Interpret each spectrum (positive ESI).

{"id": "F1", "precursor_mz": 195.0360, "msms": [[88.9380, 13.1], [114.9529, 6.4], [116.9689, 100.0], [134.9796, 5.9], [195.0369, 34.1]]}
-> Reads as inorganic or metal-containing ion. RT 698 s.

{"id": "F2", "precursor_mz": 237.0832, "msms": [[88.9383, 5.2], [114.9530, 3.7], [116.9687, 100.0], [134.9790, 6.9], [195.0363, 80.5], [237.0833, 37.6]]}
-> Reads as calcium adduct ion (CaC8H21O3S+). RT 677 s.

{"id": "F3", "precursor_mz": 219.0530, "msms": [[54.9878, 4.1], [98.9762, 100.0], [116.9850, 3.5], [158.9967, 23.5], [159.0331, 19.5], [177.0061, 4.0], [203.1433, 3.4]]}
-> Reads as metal adduct ion. RT 1086 s.

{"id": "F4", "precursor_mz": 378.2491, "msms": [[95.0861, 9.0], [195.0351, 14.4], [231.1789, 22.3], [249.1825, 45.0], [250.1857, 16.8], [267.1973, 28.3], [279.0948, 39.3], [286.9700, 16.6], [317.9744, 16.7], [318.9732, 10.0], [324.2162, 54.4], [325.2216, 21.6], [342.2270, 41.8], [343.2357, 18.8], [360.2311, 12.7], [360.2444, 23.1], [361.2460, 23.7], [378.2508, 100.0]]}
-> Ion formula probably C18H36NO7+. This scan alone may not settle the call. RT 699 s.

{"id": "F5", "precursor_mz": 680.4846, "msms": [[439.2065, 3.9], [495.2645, 24.0, "C30H40O4P+"], [551.3309, 23.5, "C34H48O4P+"], [607.3894, 32.4, "C38H56O4P+ (loss of C4H11N)"], [663.4526, 100.0, "C42H64O4P+ (loss of NH3)"], [680.4811, 15.9, "C42H67NO4P+ (precursor)"]]}
-> [M+NH4]+ of C42H63O4P; probably Tris(2,4-di-tert-butylphenyl)phosphate, CC(C)(C)c1ccc(OP(=O)(Oc2ccc(C(C)(C)C)cc2C(C)(C)C)Oc2ccc(C(C)(C)C)cc2C(C)(C)C)c(C(C)(C)C)c1 or a near isomer. Likely class: Organic phosphoric acids and derivatives. RT 771 s.
Possible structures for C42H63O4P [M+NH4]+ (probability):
- Tris(2,4-di-tert-butylphenyl)phosphate, CC(C)(C)c1ccc(OP(=O)(Oc2ccc(C(C)(C)C)cc2C(C)(C)C)Oc2ccc(C(C)(C)C)cc2C(C)(C)C)c(C(C)(C)C)c1 (0.36)
- something else (0.64)

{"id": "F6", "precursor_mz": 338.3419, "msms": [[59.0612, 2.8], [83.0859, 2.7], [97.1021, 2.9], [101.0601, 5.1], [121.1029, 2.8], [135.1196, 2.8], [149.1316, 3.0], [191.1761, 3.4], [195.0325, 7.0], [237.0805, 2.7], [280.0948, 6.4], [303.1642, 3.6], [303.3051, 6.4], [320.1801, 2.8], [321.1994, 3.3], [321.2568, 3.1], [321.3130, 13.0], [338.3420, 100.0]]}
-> Composition C22H44NO+; not identified further. RT 680 s.

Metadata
Organism or sample type: Homo sapiens
Run details: treatment: aromatase inhibitor therapy; method: positive mode; clinical group: no significant arthralgia, stayed on therapy; time: 3 months; material: serum
Study: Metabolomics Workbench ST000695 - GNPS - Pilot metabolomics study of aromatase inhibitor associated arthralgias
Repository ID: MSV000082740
